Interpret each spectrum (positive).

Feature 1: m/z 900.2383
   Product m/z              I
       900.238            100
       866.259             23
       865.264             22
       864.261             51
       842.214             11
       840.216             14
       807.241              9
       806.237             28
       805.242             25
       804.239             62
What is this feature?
Mass differences fit HCl to 864.261, C2H4O2 to 840.216. No formula scored well. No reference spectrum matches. Retention 164 s.

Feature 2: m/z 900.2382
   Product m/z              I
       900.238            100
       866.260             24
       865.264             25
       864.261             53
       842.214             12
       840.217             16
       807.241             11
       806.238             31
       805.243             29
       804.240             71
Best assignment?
Mass differences fit HCl to 864.261, C2H4O2 to 840.217. No formula scored well. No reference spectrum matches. Retention 169 s.

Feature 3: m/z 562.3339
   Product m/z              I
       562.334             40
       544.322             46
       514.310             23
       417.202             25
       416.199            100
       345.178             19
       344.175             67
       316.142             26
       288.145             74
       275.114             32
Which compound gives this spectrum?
Mass differences fit H2O to 544.322. No formula scored well. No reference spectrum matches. Retention 139 s.

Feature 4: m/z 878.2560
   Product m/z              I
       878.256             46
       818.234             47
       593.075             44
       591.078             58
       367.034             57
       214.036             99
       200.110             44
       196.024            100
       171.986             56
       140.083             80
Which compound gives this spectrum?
Mass differences fit C2H4O2 to 818.234. No formula scored well. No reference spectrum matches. Retention 166 s.

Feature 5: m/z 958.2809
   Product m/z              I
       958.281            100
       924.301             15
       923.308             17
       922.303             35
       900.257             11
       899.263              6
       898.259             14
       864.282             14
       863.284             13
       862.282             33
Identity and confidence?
Mass differences fit HCl to 922.303, C2H4O2 to 898.259. No formula scored well. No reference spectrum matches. Retention 174 s.

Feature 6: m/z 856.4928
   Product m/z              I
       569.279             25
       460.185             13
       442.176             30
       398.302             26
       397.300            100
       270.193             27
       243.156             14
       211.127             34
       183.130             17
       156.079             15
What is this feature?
No formula scored well. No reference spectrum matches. Retention 182 s.

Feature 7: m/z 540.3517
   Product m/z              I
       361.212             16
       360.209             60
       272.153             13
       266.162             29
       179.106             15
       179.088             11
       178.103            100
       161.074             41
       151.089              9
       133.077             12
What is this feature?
Small ions: 133.077 C8H9N2+. No formula scored well. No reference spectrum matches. Retention 134 s.

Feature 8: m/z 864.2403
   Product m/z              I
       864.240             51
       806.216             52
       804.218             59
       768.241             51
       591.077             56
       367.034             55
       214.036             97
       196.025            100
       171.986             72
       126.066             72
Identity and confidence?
Mass differences fit C2H4O2 to 804.218. Small ions: 126.066 C5H8N3O+. No formula scored well. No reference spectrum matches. Retention 139 s.

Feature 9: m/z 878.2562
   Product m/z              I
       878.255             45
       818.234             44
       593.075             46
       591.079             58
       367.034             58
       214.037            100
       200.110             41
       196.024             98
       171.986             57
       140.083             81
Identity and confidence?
Mass differences fit C2H4O2 to 818.234. No formula scored well. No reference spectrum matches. Retention 167 s.

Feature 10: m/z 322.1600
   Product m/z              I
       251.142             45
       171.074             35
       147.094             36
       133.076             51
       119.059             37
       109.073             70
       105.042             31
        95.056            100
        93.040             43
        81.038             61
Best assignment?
Small ions: 133.076 C8H9N2+. No formula scored well. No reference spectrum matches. Retention 165 s.

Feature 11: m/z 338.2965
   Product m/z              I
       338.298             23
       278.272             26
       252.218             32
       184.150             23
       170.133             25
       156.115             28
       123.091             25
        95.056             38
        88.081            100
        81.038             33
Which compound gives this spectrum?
Small ions: 123.091 C7H11N2+. No formula scored well. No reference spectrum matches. Retention 192 s.

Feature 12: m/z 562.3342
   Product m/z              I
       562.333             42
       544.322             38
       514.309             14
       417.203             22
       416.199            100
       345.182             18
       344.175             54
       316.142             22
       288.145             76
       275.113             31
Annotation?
Mass differences fit H2O to 544.322. No formula scored well. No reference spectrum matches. Retention 138 s.

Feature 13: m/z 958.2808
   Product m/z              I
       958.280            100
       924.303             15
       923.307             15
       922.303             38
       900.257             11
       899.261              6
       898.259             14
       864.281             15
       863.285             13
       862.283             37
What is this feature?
Mass differences fit HCl to 922.303, C2H4O2 to 898.259. No formula scored well. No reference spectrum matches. Retention 172 s.

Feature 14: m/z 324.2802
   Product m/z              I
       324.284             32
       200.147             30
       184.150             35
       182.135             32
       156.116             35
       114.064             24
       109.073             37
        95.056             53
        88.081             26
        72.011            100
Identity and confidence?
No formula scored well. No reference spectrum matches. Retention 200 s.

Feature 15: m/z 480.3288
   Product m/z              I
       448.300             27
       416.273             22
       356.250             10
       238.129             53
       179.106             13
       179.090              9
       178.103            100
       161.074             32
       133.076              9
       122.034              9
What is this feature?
Mass differences fit CH4O to 448.300. Small ions: 133.076 C8H9N2+. No formula scored well. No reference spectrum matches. Retention 147 s.

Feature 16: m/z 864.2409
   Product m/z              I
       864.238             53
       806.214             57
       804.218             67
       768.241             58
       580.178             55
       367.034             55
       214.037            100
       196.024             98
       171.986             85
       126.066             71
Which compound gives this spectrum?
Mass differences fit C2H4O2 to 804.218. Small ions: 126.066 C5H8N3O+. No formula scored well. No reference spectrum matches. Retention 137 s.

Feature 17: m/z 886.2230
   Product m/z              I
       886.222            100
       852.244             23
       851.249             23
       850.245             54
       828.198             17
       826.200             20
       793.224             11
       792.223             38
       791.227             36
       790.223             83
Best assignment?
Mass differences fit HCl to 850.245, C2H4O2 to 826.200. No formula scored well. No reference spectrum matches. Retention 137 s.

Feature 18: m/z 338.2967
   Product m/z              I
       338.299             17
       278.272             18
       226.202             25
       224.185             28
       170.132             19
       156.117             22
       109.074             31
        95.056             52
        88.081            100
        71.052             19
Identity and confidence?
No formula scored well. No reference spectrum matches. Retention 199 s.

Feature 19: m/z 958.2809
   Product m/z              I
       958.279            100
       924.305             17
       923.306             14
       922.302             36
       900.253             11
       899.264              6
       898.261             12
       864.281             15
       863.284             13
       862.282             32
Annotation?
Mass differences fit HCl to 922.302, C2H4O2 to 898.261. No formula scored well. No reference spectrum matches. Retention 170 s.

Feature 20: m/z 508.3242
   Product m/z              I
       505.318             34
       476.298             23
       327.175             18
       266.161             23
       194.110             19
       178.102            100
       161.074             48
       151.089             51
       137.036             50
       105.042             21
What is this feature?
Mass differences fit CH4O to 476.298. No formula scored well. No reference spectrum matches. Retention 145 s.

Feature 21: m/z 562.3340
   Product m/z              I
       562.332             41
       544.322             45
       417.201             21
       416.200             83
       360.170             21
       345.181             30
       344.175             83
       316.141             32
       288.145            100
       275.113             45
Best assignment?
Mass differences fit H2O to 544.322. No formula scored well. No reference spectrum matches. Retention 140 s.

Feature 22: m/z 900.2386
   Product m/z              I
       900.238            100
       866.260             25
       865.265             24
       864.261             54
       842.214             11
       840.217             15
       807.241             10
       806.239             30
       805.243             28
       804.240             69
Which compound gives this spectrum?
Mass differences fit HCl to 864.261, C2H4O2 to 840.217. No formula scored well. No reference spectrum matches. Retention 167 s.

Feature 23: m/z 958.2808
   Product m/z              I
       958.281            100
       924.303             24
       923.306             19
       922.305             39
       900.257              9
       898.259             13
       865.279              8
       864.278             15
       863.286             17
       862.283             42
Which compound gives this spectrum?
Mass differences fit HCl to 922.305, C2H4O2 to 898.259. No formula scored well. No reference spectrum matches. Retention 178 s.

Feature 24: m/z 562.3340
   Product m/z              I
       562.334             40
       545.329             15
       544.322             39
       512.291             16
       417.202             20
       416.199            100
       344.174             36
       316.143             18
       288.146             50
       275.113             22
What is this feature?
Mass differences fit H2O to 544.322. No formula scored well. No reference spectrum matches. Retention 136 s.

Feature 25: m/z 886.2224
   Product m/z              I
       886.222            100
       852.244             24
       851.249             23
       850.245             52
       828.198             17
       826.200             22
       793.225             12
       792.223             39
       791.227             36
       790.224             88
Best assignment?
Mass differences fit HCl to 850.245, C2H4O2 to 826.200. No formula scored well. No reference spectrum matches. Retention 134 s.

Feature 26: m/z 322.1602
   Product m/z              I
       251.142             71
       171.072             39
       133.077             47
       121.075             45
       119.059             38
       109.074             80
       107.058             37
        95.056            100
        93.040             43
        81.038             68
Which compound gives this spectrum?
No formula scored well. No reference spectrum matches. Retention 168 s.

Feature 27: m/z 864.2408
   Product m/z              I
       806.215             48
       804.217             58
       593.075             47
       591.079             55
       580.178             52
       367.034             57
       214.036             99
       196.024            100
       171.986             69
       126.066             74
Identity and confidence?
Mass differences fit C2H4O2 to 804.217. Small ions: 126.066 C5H8N3O+. No formula scored well. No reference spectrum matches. Retention 136 s.

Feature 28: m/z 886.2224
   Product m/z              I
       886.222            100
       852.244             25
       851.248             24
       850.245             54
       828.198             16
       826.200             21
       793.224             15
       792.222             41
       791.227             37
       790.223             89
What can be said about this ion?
Mass differences fit HCl to 850.245, C2H4O2 to 826.200. No formula scored well. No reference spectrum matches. Retention 135 s.

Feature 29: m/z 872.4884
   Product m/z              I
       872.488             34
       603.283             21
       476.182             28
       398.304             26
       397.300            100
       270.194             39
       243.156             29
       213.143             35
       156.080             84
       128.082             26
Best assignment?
Small ions: 128.082 C5H10N3O+. No formula scored well. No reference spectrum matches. Retention 151 s.

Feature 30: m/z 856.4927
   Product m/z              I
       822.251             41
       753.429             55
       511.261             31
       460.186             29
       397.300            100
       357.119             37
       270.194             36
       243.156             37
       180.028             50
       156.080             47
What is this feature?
No formula scored well. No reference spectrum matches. Retention 132 s.

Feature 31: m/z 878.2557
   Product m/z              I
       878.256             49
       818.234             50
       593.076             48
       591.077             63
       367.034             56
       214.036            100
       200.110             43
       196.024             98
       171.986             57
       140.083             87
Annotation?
Mass differences fit C2H4O2 to 818.234. No formula scored well. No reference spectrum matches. Retention 164 s.

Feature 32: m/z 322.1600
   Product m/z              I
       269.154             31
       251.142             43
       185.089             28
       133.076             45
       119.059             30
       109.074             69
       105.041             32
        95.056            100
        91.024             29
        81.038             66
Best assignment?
Small ions: 133.076 C8H9N2+. No formula scored well. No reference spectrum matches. Retention 169 s.

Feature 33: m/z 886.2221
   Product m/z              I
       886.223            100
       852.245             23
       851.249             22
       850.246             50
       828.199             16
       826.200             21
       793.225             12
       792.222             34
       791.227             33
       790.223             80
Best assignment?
Mass differences fit HCl to 850.246, C2H4O2 to 826.200. No formula scored well. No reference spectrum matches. Retention 132 s.

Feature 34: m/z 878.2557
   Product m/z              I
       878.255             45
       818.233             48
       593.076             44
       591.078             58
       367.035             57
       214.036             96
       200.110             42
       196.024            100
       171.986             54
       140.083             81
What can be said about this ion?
Mass differences fit C2H4O2 to 818.233. No formula scored well. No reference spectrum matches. Retention 163 s.

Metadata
Species: Moorena bouillonii
Instrument: impact HD
Extract: dichloromethane-methanol (2:1)
Setting: Guam
Material: cyanobacterial biomass
Shrimp association: shrimp
Latitude and longitude as deposited: 13.32 N, 144.65 E
Data set: Moorena bouillonii extracts
